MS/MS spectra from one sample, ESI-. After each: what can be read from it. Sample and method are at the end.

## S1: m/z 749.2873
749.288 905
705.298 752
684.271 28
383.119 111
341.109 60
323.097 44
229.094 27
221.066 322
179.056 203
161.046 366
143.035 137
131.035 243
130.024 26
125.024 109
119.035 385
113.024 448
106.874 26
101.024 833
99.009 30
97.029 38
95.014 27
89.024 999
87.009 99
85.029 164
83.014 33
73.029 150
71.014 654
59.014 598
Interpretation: Neutral losses: CO2 to 705.298. Fragments with one fitting formula: 113.024 C5H5O3-, 101.024 C4H5O3-, 89.024 C3H5O3-, 87.009 C3H3O3-, 85.029 C4H5O2-, 73.029 C3H5O2-, 71.014 C3H3O2-, 59.014 C2H3O2-. No confident formula. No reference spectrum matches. Collision energy 27.5.

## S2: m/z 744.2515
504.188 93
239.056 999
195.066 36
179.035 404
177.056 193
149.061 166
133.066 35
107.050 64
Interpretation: Formula candidates: C36H42NO16- (score 0.82, explains 97%). The first would be C36H43NO16 as [M-H]-. Assuming C36H42NO16-: peaks explained: 504.188 C25H30NO10-, 239.056 C11H11O6-, 179.035 C9H7O4-, 177.056 C10H9O3-, 149.061 C9H9O2-, 107.050 C7H7O-. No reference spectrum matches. Collision energy 27.5.

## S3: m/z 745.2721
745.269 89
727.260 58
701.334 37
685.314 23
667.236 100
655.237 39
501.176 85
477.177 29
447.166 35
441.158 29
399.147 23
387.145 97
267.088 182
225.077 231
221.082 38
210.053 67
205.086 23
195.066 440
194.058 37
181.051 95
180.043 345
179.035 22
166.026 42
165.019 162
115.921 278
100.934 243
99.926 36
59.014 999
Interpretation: Tentative composition C37H45O16-. Estimated probability 0.60. Collision energy 27.5.
Peaks:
  m/z 59.014 C2H3O2-
  m/z 165.019 C8H5O4-
  m/z 180.043 C9H8O4-•
  m/z 181.051 C9H9O4-
  m/z 195.066 C10H11O4-
  m/z 225.077 C11H13O5-
  m/z 267.088 C13H15O6-
  m/z 387.145 C21H23O7-
  m/z 501.176 C26H29O10-
  m/z 727.260 C37H43O15-
  m/z 745.269 C37H45O16- (precursor)

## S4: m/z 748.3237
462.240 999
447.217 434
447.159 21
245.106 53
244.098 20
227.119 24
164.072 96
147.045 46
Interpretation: Formula candidates: C43H46N3O9- (score 0.11, explains 94%). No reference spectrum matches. Collision energy 27.5.

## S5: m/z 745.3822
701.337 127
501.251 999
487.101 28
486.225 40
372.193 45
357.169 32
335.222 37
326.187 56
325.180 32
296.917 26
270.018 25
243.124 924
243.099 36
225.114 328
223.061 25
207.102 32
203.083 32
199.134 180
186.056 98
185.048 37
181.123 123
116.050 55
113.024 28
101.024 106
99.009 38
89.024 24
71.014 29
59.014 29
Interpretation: Fragments with one fitting formula: 116.050 C8H6N-, 101.024 C4H5O3-. No confident formula. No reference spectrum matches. Collision energy 27.5.

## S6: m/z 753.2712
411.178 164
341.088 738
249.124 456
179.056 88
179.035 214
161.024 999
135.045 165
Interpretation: Formula candidates: C34H45N2O17- (score 0.12, explains 97%). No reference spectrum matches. Collision energy 27.5.

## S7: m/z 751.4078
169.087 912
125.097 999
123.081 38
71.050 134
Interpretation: Formula candidates: C43H59O11- (score 0.69, explains 84%); C31H63N2O18- (score 0.11, explains 91%). The first would be C43H60O11 as [M-H]-. Assuming C43H59O11-: assigned ions: 169.087 C9H13O3-, 125.097 C8H13O-, 71.050 C4H7O-. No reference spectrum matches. Collision energy 27.5.

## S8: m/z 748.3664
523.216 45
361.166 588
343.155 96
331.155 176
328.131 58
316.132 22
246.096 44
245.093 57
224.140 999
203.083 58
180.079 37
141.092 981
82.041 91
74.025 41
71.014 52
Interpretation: Fragments with one fitting formula: 141.092 C8H13O2-, 82.041 C3H4N3-, 71.014 C3H3O2-. Formula candidates: C37H54N3O13- (score 0.21, explains 95%). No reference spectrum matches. Collision energy 27.5.

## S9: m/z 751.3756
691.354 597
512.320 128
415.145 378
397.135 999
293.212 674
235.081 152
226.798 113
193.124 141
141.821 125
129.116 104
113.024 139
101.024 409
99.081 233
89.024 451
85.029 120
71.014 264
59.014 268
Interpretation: Neutral losses: C2H4O2 to 691.354. Formula candidates: C35H59O17- (score 0.87, explains 80%). Assuming C35H59O17-: assigned ions: 691.354 C33H55O15-, 415.145 C15H27O13-, 397.135 C15H25O12-, 293.212 C18H29O3-, 193.124 C12H17O2-, 113.024 C5H5O3-, 101.024 C4H5O3-, 99.081 C6H11O-, 89.024 C3H5O3-, 85.029 C4H5O2-, 71.014 C3H3O2-, 59.014 C2H3O2-. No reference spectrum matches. Collision energy 27.5.

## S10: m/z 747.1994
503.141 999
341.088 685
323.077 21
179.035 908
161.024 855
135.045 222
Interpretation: Tentative composition C31H39O21-. Estimated probability 0.61. Collision energy 27.5.
Peaks:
  m/z 135.045 C8H7O2-
  m/z 161.024 C9H5O3-
  m/z 179.035 C9H7O4-
  m/z 341.088 C15H17O9-
  m/z 503.141 C21H27O14-

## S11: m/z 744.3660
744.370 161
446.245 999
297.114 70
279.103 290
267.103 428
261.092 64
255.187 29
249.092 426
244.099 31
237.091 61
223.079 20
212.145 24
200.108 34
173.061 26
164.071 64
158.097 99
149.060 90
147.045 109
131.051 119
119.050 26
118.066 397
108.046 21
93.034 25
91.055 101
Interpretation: Fragments with one fitting formula: 158.097 C11H12N-, 118.066 C8H8N-, 91.055 C7H7-. Formula candidates: C45H50N3O7- (score 0.23, explains 92%). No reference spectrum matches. Collision energy 27.5.

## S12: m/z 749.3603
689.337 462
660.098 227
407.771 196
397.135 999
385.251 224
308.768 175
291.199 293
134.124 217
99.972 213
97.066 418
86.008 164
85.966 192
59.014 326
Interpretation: Fragments with one fitting formula: 97.066 C6H9O-, 59.014 C2H3O2-. No confident formula. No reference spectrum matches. Collision energy 27.5.

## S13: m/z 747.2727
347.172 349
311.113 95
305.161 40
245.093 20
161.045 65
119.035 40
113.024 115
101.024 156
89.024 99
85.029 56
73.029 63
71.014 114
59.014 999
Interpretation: Tentative composition C33H47O19-. Estimated probability 0.65. Collision energy 27.5.
Peaks:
  m/z 59.014 C2H3O2-
  m/z 71.014 C3H3O2-
  m/z 73.029 C3H5O2-
  m/z 85.029 C4H5O2-
  m/z 89.024 C3H5O3-
  m/z 101.024 C4H5O3-
  m/z 113.024 C5H5O3-
  m/z 119.035 C4H7O4-
  m/z 161.045 C6H9O5-
  m/z 305.161 C14H25O7-
  m/z 311.113 C15H19O7-
  m/z 347.172 C16H27O8-

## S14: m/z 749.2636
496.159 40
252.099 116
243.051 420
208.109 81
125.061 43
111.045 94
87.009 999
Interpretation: Fragments with one fitting formula: 111.045 C6H7O2-, 87.009 C3H3O3-. No confident formula. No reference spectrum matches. Collision energy 27.5.

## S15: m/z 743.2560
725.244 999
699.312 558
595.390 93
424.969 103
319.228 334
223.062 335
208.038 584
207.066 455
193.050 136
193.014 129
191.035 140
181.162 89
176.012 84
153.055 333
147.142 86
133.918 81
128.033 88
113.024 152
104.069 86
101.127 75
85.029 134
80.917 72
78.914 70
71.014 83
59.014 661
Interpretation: Tentative composition C37H43O16-. Estimated probability 0.60. Collision energy 27.5.
Peaks:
  m/z 59.014 C2H3O2-
  m/z 71.014 C3H3O2-
  m/z 85.029 C4H5O2-
  m/z 113.024 C5H5O3-
  m/z 153.055 C8H9O3-
  m/z 191.035 C10H7O4-
  m/z 193.014 C9H5O5-
  m/z 193.050 C10H9O4-
  m/z 207.066 C11H11O4-
  m/z 208.038 C10H8O5-•
  m/z 223.062 C11H11O5-
  m/z 319.228 C20H31O3-

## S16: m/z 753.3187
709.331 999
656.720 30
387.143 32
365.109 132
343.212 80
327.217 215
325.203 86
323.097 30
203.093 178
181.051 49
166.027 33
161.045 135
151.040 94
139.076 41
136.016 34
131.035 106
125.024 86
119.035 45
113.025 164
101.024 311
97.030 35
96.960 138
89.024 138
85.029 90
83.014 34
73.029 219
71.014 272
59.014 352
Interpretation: Tentative composition C33H53O19-. Estimated probability 0.81. Collision energy 27.5.
Peaks:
  m/z 59.014 C2H3O2-
  m/z 71.014 C3H3O2-
  m/z 73.029 C3H5O2-
  m/z 85.029 C4H5O2-
  m/z 89.024 C3H5O3-
  m/z 101.024 C4H5O3-
  m/z 113.025 C5H5O3-
  m/z 119.035 C4H7O4-
  m/z 125.024 C6H5O3-
  m/z 131.035 C5H7O4-
  m/z 139.076 C8H11O2-
  m/z 151.040 C8H7O3-
  m/z 161.045 C6H9O5-
  m/z 181.051 C9H9O4-
  m/z 203.093 C9H15O5-
  m/z 325.203 C18H29O5-
  m/z 365.109 C14H21O11-
  m/z 709.331 C32H53O17-

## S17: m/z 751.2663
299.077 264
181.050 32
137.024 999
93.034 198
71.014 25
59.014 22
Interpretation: Formula candidates: C32H47O20- (score 0.86, explains 94%). Assuming C32H47O20-: main product ions: 299.077 C13H15O8-, 137.024 C7H5O3-, 93.034 C6H5O-. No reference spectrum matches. Collision energy 27.5.

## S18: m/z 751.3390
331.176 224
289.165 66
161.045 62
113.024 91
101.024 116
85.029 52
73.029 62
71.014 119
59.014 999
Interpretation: Tentative composition C34H55O18-. Estimated probability 0.77. Collision energy 27.5.
Peaks:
  m/z 59.014 C2H3O2-
  m/z 71.014 C3H3O2-
  m/z 73.029 C3H5O2-
  m/z 85.029 C4H5O2-
  m/z 101.024 C4H5O3-
  m/z 113.024 C5H5O3-
  m/z 161.045 C6H9O5-
  m/z 289.165 C14H25O6-
  m/z 331.176 C16H27O7-

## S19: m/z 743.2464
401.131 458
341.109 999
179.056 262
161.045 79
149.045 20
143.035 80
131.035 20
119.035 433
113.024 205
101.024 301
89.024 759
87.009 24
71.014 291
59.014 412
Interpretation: Fragments with one fitting formula: 113.024 C5H5O3-, 101.024 C4H5O3-, 89.024 C3H5O3-, 71.014 C3H3O2-, 59.014 C2H3O2-. Formula candidates: C39H39N2O13- (score 0.12, explains 88%). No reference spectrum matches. Collision energy 27.5.

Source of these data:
Study organism: Selaginella moellendorffii
Acquired on: Q Exactive
Study: Reference metabolome of Selaginella moellendorffii, several tissues, redundant spectra removed
